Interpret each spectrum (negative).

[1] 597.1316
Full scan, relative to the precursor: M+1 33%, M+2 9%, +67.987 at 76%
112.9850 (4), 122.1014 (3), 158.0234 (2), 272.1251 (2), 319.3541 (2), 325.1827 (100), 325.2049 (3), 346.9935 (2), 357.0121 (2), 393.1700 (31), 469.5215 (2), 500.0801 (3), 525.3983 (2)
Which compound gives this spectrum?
Candidate ion formulas, none certain: C24H29N4O10S2- (79% of fragment height). RT 115 s. Energy setting: 35.

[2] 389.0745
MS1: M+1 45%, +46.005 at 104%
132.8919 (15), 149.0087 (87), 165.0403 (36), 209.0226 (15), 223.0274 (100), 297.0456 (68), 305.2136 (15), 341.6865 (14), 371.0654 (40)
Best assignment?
Mass differences fit H2O to 371.0654. RT 116 s. Energy setting: 35.

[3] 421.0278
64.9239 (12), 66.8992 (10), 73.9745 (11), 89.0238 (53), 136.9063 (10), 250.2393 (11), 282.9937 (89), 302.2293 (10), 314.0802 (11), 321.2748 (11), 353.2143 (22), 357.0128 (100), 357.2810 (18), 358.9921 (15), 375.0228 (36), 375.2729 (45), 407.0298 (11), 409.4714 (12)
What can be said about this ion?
Candidate ion formulas, none certain: C15H9N4O11- (43% of fragment height). Mass differences fit CH2O2 to 375.0228, CH2O2 + H2O to 357.0128. The spectrum may be mixed. RT 120 s. Energy setting: 35.

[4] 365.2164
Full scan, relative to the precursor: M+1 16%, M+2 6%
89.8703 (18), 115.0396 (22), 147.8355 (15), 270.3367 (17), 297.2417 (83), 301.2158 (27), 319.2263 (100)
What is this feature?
Candidate ion formulas, none certain: C21H33O3S- (70% of fragment height). RT 121 s. Energy setting: 35.

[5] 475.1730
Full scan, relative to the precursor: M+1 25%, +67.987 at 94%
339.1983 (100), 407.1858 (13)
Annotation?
Candidate ion formulas, none certain: C28H27O7- (64% of fragment height). RT 121 s. Energy setting: 35.

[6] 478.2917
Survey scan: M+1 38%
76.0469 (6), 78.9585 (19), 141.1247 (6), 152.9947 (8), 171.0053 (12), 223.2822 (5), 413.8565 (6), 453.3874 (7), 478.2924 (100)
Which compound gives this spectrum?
Tentative composition C23H45NO7P-. Confidence 0.55. RT 122 s. Energy setting: 35.
Chance of each structure for C23H46NO7P [M-H]-: GP-NAE 18:1, CCCCCCCCC=CCCCCCCCC(=O)NCCOP(=O)(O)OCC(O)CO, p=0.44 | something else, p=0.56
Fragment ions: 78.9585 O3P- | 152.9947 C3H6O5P- | 171.0053 C3H8O6P- | 478.2924 C23H45NO7P- (precursor)

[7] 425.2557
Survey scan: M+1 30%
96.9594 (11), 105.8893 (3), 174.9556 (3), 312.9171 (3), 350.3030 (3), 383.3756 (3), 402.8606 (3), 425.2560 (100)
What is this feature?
Tentative composition C20H41O7S-. This scan alone may not settle the call. RT 123 s. Energy setting: 35.

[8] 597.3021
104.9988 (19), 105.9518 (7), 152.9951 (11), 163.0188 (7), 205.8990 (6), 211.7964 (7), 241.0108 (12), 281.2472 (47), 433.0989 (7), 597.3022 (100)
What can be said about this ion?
C27H50O12P-; most likely C27H51O12P as [M-H]-. No structure assigned. Class: Glycerophospholipids. Confidence 0.92. The spectrum may be mixed. RT 125 s. Energy setting: 35.
Fragment ions: 152.9951 C3H6O5P- | 241.0108 C6H10O8P- | 281.2472 C18H33O2- | 597.3022 C27H50O12P- (precursor)

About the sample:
Sample origin: Homo sapiens
Instrument: Obitrap ID-X Tribrid
Method: HILIC, negative ESI, metabolomics
Material: tibial bone
Clinical group: deceased body donor
Time: 2-10 days (fresh, pre-placement)
Decomposition stage: Fresh
Study: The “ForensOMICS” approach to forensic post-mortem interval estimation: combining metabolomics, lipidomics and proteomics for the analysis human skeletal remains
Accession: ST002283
